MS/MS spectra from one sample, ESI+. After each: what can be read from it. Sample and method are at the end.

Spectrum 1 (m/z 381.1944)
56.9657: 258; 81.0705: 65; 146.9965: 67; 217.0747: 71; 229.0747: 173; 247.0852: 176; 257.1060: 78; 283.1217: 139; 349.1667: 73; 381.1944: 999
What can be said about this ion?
By mass alone: 81.0705 C6H9+. Energy setting: 27.5.

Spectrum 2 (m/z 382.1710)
84.0815: 367 <C5H10N+>; 85.0291: 252 <C4H5O2+>; 90.0556: 652 <C3H8NO2+>; 116.0344: 104 <C4H6NO3+>; 120.0813: 113 <C8H10N+>; 184.0967: 144 <C9H14NO3+ loss of C6H14O7>; 202.1071: 216 <C9H16NO4+ loss of C6H12O6>; 207.1125: 123; 220.1180: 999 <C9H18NO5+ loss of C6H10O5>; 233.0679: 107 <C12H11NO4+•>
Identity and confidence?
[M+H]+ of C15H27NO10; a weak lead is CC(C)(COC1OC(CO)C(O)C(O)C1O)C(O)C(=O)NCCC(=O)O or something close to it. Energy setting: 27.5.
Chance of each structure for C15H27NO10 [M+H]+: CC(C)(COC1OC(CO)C(O)C(O)C1O)C(O)C(=O)NCCC(=O)O: 21%; something else: 79%

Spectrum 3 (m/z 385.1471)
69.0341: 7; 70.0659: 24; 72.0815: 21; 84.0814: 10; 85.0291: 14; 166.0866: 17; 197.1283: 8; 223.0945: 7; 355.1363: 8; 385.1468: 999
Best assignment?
Mass differences fit C6H10O5 to 223.0945. By mass alone: 166.0866 C9H12NO2+, 85.0291 C4H5O2+, 84.0814 C5H10N+, 69.0341 C4H5O+. Often a marker: 84.0814 (lysine or pipecolate immonium); isomers are possible. Energy setting: 27.5.

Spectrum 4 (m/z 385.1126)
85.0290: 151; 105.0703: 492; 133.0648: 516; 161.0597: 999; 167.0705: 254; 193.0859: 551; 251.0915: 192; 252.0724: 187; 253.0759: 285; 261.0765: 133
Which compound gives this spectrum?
By mass alone: 133.0648 C9H9O+, 105.0703 C8H9+, 85.0290 C4H5O2+. Energy setting: 27.5.

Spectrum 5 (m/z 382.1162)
110.0968: 233 <C7H12N+>; 120.0810: 354 <C8H10N+>; 121.0650: 351 <C8H9O+>; 129.0449: 102 <C8H5N2+>; 138.0914: 999 <C8H12NO+>; 147.0553: 125 <C8H7N2O+>; 159.0554: 169 <C9H7N2O+>; 177.0659: 112 <C9H9N2O2+>; 187.0502: 167 <C10H7N2O2+ loss of C6H14NO4P>; 284.1393: 281 <C16H18N3O2+ loss of H3PO4>
What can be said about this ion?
Likely formula C16H20N3O6P ([M+H]+, ion C16H21N3O6P+). Likely class: Diazanaphthalenes. Energy setting: 27.5.

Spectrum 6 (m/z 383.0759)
79.0549: 144 <C6H7+>; 107.0495: 133 <C7H7O+>; 118.0416: 97; 120.0208: 128 <C7H4O2+•>; 135.0441: 96 <C8H7O2+>; 163.0389: 999 <C9H7O3+>; 191.0338: 591 <C10H7O4+ loss of C10H8O4>; 192.0414: 139 <C10H8O4+•>; 193.0495: 93 <C10H9O4+ loss of C10H6O4>; 383.0760: 628 <precursor>
Best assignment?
Likely formula C20H14O8 ([M+H]+, ion C20H15O8+). Energy setting: 27.5.

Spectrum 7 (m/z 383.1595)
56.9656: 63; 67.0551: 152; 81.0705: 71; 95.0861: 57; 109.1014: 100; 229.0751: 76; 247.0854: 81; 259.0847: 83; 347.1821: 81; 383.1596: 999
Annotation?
By mass alone: 109.1014 C8H13+, 95.0861 C7H11+, 81.0705 C6H9+. Energy setting: 27.5.

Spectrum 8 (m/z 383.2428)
67.0550: 356 <C5H7+>; 81.0706: 588 <C6H9+>; 93.0705: 458 <C7H9+>; 95.0861: 881 <C7H11+>; 105.0703: 564 <C8H9+>; 119.0859: 999 <C9H11+>; 121.1015: 416 <C9H13+>; 145.1013: 334 <C11H13+>; 157.1013: 477 <C12H13+>; 159.1171: 427 <C12H15+>
What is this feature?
Likely formula C21H34O6 ([M+H]+, ion C21H35O6+). Energy setting: 27.5.

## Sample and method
Species named by the depositors: Hydrangea macrophylla
Mass spectrometer: Q Exactive
Data set: Reference metabolome of Hydrangea macrophylla, several tissues, redundant spectra removed
